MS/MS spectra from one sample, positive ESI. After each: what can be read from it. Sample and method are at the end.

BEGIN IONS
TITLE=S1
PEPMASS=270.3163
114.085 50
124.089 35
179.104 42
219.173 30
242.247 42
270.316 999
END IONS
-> Ion formula probably C18H40N+. A better scan would help confirm this. Eluted at 563 s.

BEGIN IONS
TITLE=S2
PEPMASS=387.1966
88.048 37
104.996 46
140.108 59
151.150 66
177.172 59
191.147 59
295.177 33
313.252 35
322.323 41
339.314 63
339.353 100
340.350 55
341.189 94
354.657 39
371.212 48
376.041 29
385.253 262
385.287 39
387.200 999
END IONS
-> Mass differences fit CH2O2 to 341.189. Low-mass fragments fit 140.108 C8H14NO+. Eluted at 567 s.

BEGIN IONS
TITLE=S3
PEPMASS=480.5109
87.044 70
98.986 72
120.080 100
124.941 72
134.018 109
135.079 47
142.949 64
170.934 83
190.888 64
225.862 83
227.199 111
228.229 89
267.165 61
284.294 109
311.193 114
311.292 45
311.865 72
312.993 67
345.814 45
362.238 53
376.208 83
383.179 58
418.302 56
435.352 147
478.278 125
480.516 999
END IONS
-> Ion formula probably C32H66NO+. A better scan would help confirm this. Eluted at 568 s.

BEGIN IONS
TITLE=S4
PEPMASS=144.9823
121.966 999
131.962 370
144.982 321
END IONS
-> Likely inorganic or metal-containing ion. Confidence 0.80. Eluted at 573 s.

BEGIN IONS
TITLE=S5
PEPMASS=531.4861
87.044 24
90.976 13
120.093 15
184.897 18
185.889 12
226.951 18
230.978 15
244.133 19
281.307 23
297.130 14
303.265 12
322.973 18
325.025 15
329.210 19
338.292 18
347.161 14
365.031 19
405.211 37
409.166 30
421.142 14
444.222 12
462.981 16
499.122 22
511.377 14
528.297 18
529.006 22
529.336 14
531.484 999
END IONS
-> Ion formula probably C32H64N2NaO2+. This ion alone may not settle the call. Eluted at 582 s.

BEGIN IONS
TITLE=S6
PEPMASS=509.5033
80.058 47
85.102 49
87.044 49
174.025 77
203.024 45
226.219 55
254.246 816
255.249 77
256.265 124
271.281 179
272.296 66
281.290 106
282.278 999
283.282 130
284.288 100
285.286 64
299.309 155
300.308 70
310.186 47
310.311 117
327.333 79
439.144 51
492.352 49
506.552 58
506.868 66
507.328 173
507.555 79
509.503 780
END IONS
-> Ion formula probably C32H65N2O2+. Class: Fatty Acyls. Confidence 0.59. Eluted at 583 s.
Fragment ions: 87.044 = C4H7O2+ | 254.246 = C16H32NO+ | 282.278 = C18H36NO+ | 310.311 = C20H40NO+ | 509.503 = C32H65N2O2+ precursor

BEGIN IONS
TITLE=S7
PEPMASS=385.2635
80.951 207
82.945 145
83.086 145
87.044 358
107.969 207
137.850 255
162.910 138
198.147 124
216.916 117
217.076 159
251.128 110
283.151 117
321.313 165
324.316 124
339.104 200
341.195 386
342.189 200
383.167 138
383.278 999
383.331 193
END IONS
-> Low-mass fragments fit 87.044 C4H7O2+, 83.086 C6H11+. Eluted at 588 s.

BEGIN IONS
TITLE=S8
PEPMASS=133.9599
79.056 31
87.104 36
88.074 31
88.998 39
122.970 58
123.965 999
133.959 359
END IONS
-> Likely inorganic or metal-containing ion. A better scan would help confirm this. Confidence 0.54. Eluted at 598 s.

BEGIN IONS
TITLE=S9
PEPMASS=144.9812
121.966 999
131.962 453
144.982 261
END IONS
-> Likely inorganic or metal-containing ion. Confidence 0.80. Eluted at 603 s.

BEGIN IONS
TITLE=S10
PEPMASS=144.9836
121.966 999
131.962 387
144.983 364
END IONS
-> Ion formula probably C5H2N2NaS+. A better scan would help confirm this. Much of the strong signal is not assigned to this ion. Eluted at 605 s.

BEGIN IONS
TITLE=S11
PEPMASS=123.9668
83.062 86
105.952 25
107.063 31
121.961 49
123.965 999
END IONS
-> Likely inorganic or metal-containing ion. A better scan would help confirm this. Confidence 0.74. Eluted at 607 s.

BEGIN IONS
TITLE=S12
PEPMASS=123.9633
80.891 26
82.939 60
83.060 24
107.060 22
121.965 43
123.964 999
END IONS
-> Likely inorganic or metal-containing ion. A better scan would help confirm this. Confidence 0.76. Eluted at 608 s.

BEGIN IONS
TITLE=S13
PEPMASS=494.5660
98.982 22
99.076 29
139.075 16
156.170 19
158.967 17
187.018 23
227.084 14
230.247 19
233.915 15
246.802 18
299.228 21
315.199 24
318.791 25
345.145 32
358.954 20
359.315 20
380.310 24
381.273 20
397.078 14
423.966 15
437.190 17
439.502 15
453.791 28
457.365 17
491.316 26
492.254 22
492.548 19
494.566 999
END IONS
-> Ion formula probably C34H72N+. Eluted at 609 s.

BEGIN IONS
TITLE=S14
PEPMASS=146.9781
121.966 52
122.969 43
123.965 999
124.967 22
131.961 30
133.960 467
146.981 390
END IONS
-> Likely inorganic or metal-containing ion. Confidence 0.80. Eluted at 614 s.

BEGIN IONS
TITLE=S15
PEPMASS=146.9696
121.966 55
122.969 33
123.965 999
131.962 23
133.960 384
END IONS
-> Likely inorganic or metal-containing ion. Confidence 0.80. Eluted at 615 s.

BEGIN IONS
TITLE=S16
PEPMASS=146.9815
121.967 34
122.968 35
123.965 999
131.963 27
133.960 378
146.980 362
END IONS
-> Likely inorganic or metal-containing ion. Confidence 0.80. Eluted at 619 s.

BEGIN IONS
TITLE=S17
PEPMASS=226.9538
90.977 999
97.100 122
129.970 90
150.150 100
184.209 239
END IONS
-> Likely inorganic or metal-containing ion. A better scan would help confirm this. Confidence 0.69. Eluted at 619 s.

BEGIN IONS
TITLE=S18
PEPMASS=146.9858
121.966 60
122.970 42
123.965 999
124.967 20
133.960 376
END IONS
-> Likely inorganic or metal-containing ion. Confidence 0.80. Eluted at 620 s.

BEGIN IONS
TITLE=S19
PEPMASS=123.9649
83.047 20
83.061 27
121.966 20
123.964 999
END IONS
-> Likely inorganic or metal-containing ion. A better scan would help confirm this. Confidence 0.75. Eluted at 620 s.

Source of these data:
Organism or sample type: Homo sapiens
Mass spectrometer: maXis impact HD
Material: stool (fecal swab)
Extract: 90% ethanol-water
Method: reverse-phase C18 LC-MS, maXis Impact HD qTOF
Title: American Gut Phase 1 - Metabolomics
MassIVE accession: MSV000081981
